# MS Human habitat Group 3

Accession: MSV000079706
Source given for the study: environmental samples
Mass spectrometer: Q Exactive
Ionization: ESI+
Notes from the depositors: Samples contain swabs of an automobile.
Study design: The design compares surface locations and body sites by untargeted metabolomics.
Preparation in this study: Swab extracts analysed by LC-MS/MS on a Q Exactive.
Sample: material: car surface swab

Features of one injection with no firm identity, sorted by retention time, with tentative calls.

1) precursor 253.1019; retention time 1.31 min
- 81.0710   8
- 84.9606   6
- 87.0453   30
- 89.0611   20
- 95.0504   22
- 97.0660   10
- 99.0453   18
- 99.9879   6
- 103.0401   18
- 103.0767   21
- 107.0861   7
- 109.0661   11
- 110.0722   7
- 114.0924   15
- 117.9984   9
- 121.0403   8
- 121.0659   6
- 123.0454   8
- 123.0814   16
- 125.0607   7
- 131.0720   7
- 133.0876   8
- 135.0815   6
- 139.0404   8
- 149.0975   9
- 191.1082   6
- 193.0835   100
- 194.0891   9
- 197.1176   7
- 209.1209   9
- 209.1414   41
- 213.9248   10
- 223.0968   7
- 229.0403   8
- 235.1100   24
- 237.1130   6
Low-mass fragments fit 107.0861 C8H11+.

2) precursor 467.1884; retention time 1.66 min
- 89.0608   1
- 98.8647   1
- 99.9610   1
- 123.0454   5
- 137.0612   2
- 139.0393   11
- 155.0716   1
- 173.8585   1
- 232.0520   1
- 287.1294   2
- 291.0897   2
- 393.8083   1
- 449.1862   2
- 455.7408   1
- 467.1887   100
The ion is C21H32NaO10+. Another ion of the same compound would help confirm this.

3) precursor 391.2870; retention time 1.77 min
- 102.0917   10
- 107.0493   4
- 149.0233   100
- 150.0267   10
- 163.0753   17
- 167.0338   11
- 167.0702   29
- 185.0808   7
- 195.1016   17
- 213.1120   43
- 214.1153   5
Low-mass fragments fit 102.0917 C5H12NO+. Ranked ion formulas (unconfirmed): C21H43O4S+ (76% of fragment height).
